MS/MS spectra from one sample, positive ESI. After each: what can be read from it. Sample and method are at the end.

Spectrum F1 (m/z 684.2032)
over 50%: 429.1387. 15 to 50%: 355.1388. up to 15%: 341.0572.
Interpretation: Likely siloxane background ion. A better scan would help confirm this. Retention time: 0.2 min.

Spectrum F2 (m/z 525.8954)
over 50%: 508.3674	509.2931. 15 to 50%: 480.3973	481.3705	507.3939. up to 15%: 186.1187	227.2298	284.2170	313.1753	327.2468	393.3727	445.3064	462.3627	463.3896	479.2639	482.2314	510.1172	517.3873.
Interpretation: Likely inorganic or metal-containing ion. A better scan would help confirm this. Retention time: 0.2 min.

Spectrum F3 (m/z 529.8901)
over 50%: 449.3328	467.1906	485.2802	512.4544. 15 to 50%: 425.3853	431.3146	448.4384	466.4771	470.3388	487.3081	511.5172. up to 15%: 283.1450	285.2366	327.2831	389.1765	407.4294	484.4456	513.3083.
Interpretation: Likely inorganic or metal-containing ion. A better scan would help confirm this. Retention time: 0.3 min.

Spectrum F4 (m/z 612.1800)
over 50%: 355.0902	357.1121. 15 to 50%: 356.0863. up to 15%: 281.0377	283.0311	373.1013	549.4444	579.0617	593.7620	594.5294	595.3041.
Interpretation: Likely siloxane background ion. A better scan would help confirm this. Retention time: 0.3 min.

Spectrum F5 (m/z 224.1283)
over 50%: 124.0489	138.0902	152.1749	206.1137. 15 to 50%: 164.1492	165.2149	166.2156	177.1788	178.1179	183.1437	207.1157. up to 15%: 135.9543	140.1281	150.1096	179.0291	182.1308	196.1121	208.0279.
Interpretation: The ion is C12H18NO3+. Some main peaks are unassigned, so the spectrum may be mixed. Retention time: 0.4 min.

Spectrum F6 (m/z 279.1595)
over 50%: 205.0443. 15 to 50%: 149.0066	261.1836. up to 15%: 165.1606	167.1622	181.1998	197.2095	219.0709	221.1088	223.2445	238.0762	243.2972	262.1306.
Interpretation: Ion formula probably C16H23O4+. A better scan would help confirm this. Some main peaks are unassigned, so the spectrum may be mixed. Retention time: 0.5 min.

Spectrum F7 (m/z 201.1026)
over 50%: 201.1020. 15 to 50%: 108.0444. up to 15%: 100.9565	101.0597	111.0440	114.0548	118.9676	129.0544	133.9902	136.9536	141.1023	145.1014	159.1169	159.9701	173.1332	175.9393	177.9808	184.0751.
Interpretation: [M+H]+ of C12H12N2O; a weak lead is 4,4`-Oxydianiline, Nc1ccc(Oc2ccc(N)cc2)cc1 or something close to it. Retention time: 0.6 min.

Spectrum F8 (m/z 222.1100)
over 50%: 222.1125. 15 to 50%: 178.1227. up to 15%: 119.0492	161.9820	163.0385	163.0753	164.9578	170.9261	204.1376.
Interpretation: Ion C12H16NO3+, likely [M+H]+ of C12H15NO3; structure open. Retention time: 0.6 min.
Assigned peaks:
  m/z 119.0492 C8H7O+
  m/z 163.0385 C9H7O3+ loss of C3H9N
  m/z 163.0753 C10H11O2+ loss of C2H5NO
  m/z 178.1227 C11H16NO+ loss of CO2
  m/z 222.1125 C12H16NO3+ precursor

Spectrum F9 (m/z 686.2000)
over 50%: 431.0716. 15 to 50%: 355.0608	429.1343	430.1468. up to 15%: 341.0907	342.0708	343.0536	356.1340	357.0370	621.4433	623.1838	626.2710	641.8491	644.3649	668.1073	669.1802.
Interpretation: Likely siloxane background ion. A better scan would help confirm this. Retention time: 0.6 min.

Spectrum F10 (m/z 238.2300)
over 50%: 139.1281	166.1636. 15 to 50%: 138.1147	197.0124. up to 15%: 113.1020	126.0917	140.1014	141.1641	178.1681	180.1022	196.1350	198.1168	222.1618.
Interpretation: By mass alone: 141.1641 C10H21+. Formula: undetermined. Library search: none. Retention time: 0.7 min.

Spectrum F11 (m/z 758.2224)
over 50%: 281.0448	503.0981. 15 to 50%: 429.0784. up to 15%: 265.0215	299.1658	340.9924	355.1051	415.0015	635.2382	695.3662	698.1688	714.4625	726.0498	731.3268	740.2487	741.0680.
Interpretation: Likely siloxane background ion. A better scan would help confirm this. Retention time: 0.8 min.

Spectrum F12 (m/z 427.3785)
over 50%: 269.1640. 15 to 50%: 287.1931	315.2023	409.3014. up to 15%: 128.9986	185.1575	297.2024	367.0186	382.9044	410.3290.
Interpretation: Ion formula probably C26H51O4+. A better scan would help confirm this. Some main peaks are unassigned, so the spectrum may be mixed. Retention time: 0.9 min.

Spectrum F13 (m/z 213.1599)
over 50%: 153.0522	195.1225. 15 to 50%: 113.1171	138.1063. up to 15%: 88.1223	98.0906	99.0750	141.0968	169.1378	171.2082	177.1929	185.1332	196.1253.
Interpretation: The ion is C11H21N2O2+. A better scan would help confirm this. Some main peaks are unassigned, so the spectrum may be mixed. Retention time: 1.0 min.

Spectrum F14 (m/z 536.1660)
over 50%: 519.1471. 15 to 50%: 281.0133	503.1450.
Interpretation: Likely siloxane background ion. A better scan would help confirm this. Retention time: 1.1 min.

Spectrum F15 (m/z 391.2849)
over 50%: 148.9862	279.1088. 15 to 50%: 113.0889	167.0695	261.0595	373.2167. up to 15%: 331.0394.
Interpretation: Ion formula probably C24H39O4+. A better scan would help confirm this. Some main peaks are unassigned, so the spectrum may be mixed. Retention time: 1.1 min.

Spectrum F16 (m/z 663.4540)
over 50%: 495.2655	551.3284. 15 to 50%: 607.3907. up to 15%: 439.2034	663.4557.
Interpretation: Likely Tris(2,4-di-tert-butylphenyl)phosphate, CC(C)(C)c1ccc(OP(=O)(Oc2ccc(C(C)(C)C)cc2C(C)(C)C)Oc2ccc(C(C)(C)C)cc2C(C)(C)C)c(C(C)(C)C)c1 (C42H63O4P, [M+H]+). Class: Organic phosphoric acids and derivatives. Retention time: 1.1 min.
Assigned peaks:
  m/z 439.2034 C26H32O4P+
  m/z 495.2655 C30H40O4P+
  m/z 551.3284 C34H48O4P+
  m/z 607.3907 C38H56O4P+ loss of C4H8
  m/z 663.4557 C42H64O4P+ precursor
Candidates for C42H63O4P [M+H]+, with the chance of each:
  80% Tris(2,4-di-tert-butylphenyl)phosphate, CC(C)(C)c1ccc(OP(=O)(Oc2ccc(C(C)(C)C)cc2C(C)(C)C)Oc2ccc(C(C)(C)C)cc2C(C)(C)C)c(C(C)(C)C)c1
  4% tris(3,5-ditert-butylphenyl) phosphate, CC(C)(C)c1cc(OP(=O)(Oc2cc(C(C)(C)C)cc(C(C)(C)C)c2)Oc2cc(C(C)(C)C)cc(C(C)(C)C)c2)cc(C(C)(C)C)c1
  16% none of these

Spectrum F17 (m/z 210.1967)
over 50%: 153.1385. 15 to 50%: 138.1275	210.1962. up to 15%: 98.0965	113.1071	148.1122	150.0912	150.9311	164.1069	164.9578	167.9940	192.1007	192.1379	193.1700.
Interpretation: Ion C12H24N3+, likely [M+H]+ of C12H23N3; structure open. A better scan would help confirm this. Retention time: 1.2 min.
Assigned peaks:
  m/z 98.0965 C6H12N+
  m/z 113.1071 C6H13N2+ loss of C6H11N
  m/z 138.1275 C9H16N+ loss of C3H8N2
  m/z 153.1385 C9H17N2+ loss of C3H7N
  m/z 193.1700 C12H21N2+ loss of NH3
  m/z 210.1962 C12H24N3+ precursor

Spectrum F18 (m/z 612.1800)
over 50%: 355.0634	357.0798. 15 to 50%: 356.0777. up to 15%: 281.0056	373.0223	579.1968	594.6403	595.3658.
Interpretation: Likely siloxane background ion. A better scan would help confirm this. Retention time: 1.3 min.

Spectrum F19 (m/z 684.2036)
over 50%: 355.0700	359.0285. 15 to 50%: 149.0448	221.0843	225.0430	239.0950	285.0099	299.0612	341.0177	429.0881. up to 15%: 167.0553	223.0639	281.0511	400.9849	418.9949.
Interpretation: Likely siloxane background ion. Retention time: 1.3 min.

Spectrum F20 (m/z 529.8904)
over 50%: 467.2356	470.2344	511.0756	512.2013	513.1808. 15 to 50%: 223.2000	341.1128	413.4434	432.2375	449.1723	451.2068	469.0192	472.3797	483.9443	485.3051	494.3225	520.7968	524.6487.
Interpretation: Likely inorganic or metal-containing ion. A better scan would help confirm this. Retention time: 1.3 min.

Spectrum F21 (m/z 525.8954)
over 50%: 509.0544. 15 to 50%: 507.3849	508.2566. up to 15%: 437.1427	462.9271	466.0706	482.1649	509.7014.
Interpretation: Likely inorganic or metal-containing ion. A better scan would help confirm this. Retention time: 1.4 min.

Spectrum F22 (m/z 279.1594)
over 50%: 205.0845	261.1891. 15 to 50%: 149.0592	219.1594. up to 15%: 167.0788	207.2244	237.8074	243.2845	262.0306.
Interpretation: Ion C16H23O4+, likely [M+H]+ of C16H22O4; structure open. Retention time: 1.4 min.
Assigned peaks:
  m/z 149.0592 C9H9O2+
  m/z 205.0845 C12H13O3+ loss of C4H10O

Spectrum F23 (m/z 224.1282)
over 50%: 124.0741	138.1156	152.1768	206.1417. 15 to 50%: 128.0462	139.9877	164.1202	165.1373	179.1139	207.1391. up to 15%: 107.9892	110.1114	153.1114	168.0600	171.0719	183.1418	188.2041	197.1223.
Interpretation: Ion formula probably C12H18NO3+. Some main peaks are unassigned, so the spectrum may be mixed. Retention time: 1.4 min.

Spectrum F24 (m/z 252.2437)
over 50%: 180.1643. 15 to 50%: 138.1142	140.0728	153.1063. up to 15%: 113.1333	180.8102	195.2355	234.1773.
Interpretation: The ion is C15H30N3+. A better scan would help confirm this. Some main peaks are unassigned, so the spectrum may be mixed. Retention time: 1.6 min.

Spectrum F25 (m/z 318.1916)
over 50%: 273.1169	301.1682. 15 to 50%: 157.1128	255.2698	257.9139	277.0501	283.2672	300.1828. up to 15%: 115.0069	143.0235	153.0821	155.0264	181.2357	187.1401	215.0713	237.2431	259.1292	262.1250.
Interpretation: Ion formula probably C16H24N5O2+. Some main peaks are unassigned, so the spectrum may be mixed. Retention time: 1.6 min.

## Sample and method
Source: Homo sapiens
Acquired on: LTQ Orbitrap Velos
Sample: treatment: icMERS-CoV infection; method: lipidomics LC-MS/MS positive mode, HSS T3 column, LTQ Orbitrap Velos; material: primary human airway epithelial cells; time: 0 h
Study: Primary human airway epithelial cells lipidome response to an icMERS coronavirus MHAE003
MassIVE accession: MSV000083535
